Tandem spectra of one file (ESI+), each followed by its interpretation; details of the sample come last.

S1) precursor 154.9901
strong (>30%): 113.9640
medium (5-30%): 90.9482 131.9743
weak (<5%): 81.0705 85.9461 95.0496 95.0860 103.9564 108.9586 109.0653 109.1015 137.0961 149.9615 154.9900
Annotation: Likely iron adduct ion: FeC4H7N2O+. It comes off at 13.4 min.

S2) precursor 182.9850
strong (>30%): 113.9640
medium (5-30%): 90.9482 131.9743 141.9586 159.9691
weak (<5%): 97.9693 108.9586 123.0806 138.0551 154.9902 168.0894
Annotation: Likely inorganic or metal-containing ion. It comes off at 13.5 min.

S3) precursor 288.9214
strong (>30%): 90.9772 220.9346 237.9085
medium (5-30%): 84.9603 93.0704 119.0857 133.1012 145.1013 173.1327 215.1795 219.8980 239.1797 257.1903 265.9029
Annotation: Likely inorganic or metal-containing ion. This scan alone may not settle the call. It comes off at 13.4 min.

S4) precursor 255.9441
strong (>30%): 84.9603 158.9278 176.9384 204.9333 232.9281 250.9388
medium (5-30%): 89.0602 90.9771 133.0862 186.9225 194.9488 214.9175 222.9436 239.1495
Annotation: Likely inorganic or metal-containing ion. It comes off at 13.3 min.

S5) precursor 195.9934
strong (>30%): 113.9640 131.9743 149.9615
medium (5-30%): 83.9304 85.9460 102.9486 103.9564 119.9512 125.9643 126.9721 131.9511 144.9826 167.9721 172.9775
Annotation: Likely inorganic or metal-containing ion. It comes off at 13.2 min.

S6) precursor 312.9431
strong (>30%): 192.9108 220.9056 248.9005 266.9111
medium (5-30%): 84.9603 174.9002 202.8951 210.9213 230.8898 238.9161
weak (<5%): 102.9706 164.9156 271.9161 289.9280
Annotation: Likely inorganic or metal-containing ion. It comes off at 13.2 min.

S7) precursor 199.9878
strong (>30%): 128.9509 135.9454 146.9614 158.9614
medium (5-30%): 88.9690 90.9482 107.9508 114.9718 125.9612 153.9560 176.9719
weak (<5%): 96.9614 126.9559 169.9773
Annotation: Likely inorganic or metal-containing ion. It comes off at 13.2 min.

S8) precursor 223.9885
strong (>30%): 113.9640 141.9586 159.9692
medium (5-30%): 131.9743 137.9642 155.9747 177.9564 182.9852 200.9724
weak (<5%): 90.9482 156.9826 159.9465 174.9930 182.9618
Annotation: Likely inorganic or metal-containing ion. It comes off at 13.1 min.

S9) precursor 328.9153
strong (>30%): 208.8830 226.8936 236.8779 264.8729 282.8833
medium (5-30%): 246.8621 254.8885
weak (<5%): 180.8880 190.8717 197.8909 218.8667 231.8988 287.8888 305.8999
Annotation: Likely inorganic or metal-containing ion. It comes off at 13.2 min.

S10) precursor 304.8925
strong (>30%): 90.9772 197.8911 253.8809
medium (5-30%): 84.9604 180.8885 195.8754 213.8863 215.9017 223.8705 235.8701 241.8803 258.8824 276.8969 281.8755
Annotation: Likely inorganic or metal-containing ion. It comes off at 13.3 min.

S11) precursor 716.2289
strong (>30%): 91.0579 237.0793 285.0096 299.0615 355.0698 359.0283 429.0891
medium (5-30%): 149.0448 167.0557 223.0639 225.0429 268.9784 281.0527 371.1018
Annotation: Likely siloxane background ion. It comes off at 13.0 min.

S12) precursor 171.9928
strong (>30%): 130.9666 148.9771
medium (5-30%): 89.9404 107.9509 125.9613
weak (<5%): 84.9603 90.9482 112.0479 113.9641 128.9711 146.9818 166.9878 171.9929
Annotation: Likely inorganic or metal-containing ion. It comes off at 13.5 min.

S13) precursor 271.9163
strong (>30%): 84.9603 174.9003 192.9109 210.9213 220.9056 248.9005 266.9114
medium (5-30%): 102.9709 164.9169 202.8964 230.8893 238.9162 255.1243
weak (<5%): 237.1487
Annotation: Likely inorganic or metal-containing ion. It comes off at 13.5 min.

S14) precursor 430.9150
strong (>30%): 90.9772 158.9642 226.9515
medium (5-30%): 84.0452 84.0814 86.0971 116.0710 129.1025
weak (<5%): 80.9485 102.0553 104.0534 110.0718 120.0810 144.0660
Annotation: Likely salt cluster ion: C6H6O12Na7+. It comes off at 13.1 min.

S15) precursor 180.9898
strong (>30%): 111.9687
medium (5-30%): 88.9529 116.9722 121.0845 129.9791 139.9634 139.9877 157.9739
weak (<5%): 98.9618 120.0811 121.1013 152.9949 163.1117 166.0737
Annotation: Likely inorganic or metal-containing ion. It comes off at 13.2 min.

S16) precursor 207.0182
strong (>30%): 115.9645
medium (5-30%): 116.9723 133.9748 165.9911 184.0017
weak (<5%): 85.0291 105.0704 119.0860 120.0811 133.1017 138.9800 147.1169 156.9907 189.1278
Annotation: Likely inorganic or metal-containing ion. It comes off at 13.1 min.

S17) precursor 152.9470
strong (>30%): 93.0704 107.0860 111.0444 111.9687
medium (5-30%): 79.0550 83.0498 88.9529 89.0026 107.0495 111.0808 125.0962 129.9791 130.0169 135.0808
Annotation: No formula scored well. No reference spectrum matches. It comes off at 13.4 min.

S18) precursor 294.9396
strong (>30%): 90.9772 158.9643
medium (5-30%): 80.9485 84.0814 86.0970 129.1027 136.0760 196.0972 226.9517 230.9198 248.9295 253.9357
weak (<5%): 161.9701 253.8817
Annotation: Likely inorganic or metal-containing ion. It comes off at 13.1 min.

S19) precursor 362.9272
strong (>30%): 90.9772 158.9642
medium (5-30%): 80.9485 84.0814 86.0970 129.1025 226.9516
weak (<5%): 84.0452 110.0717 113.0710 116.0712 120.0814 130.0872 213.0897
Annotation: Likely salt cluster ion: C5H5O10Na6+. This scan alone may not settle the call. It comes off at 13.1 min.

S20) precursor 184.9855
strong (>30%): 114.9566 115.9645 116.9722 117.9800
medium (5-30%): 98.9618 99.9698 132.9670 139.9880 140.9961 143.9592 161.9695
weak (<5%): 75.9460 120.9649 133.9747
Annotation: Likely inorganic or metal-containing ion. It comes off at 13.0 min.

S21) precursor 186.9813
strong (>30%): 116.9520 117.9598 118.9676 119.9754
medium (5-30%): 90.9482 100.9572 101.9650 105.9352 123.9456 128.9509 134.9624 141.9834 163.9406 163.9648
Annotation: Likely inorganic or metal-containing ion. It comes off at 13.1 min.

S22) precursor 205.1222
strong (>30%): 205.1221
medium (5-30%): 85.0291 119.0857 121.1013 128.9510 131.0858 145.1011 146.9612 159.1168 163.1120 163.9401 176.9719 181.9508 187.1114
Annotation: Precursor loses H2O to 187.1114, C2H2O to 163.1120, CH2O2 to 159.1168, C2H4O2 to 145.1011. Fragments with one fitting formula: 163.1120 C11H15O+, 159.1168 C12H15+, 145.1011 C11H13+, 131.0858 C10H11+, 121.1013 C9H13+, 119.0857 C9H11+. No formula scored well. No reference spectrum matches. It comes off at 13.5 min.

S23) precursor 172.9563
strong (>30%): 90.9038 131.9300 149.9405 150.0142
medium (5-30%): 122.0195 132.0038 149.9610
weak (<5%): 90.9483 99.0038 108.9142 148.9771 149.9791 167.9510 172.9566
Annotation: Likely iron adduct ion: FeC4H6N2Cl+. It comes off at 13.3 min.

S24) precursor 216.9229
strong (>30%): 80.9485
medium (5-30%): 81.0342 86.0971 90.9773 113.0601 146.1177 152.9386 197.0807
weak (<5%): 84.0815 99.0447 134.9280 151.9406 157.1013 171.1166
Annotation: Likely salt cluster ion: C2O2ClF3Na3+. It comes off at 13.1 min.

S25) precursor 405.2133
strong (>30%): 79.0549 [C6H7+] 81.0706 [C6H9+] 91.0548 [C7H7+] 93.0704 [C7H9+] 405.2147 [C20H29N4O5+ precursor]
medium (5-30%): 95.0498 [C6H7O+] 95.0861 [C7H11+] 105.0703 [C8H9+] 107.0861 [C8H11+] 117.0704 [C9H9+] 119.0859 [C9H11+] 131.0855 [C10H11+] 133.1016 [C10H13+] 173.0972 [C12H13O+]
Annotation: Ion formula probably C20H29N4O5+. This spectrum alone may not be enough to confirm it. It comes off at 13.0 min.
Ranked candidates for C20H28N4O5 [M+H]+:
7% CCC(C)C(NC(=O)C(CO)NC(=O)C(N)Cc1c[nH]c2ccccc12)C(=O)O
3% CC(C)CC(NC(=O)C(CO)NC(=O)C(N)Cc1c[nH]c2ccccc12)C(=O)O
90% not listed

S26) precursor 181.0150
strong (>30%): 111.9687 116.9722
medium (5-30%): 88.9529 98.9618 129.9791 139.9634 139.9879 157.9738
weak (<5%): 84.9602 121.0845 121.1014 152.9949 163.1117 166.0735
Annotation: Likely inorganic or metal-containing ion. It comes off at 13.1 min.

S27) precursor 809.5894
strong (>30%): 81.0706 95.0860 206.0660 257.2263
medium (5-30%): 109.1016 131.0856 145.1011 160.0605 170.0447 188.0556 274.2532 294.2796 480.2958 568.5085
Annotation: Fragments with one fitting formula: 170.0447 C7H8NO4+, 160.0605 C6H10NO4+, 145.1011 C11H13+, 131.0856 C10H11+, 109.1016 C8H13+, 95.0860 C7H11+. No formula scored well. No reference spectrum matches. It comes off at 13.1 min.

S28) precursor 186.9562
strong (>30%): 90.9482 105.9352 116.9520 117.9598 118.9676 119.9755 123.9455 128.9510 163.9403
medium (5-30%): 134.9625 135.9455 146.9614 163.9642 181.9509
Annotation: Likely inorganic or metal-containing ion. It comes off at 13.2 min.

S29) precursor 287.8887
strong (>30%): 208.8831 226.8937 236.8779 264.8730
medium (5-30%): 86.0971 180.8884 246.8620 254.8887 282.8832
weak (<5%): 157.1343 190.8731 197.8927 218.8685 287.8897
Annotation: Likely inorganic or metal-containing ion. It comes off at 13.2 min.

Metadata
Organism listed for the study: Lingulodinium
Acquired on: Q Exactive
Method: positive mode
Material: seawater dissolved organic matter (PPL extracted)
Setting: coastal pier, red tide bloom
Data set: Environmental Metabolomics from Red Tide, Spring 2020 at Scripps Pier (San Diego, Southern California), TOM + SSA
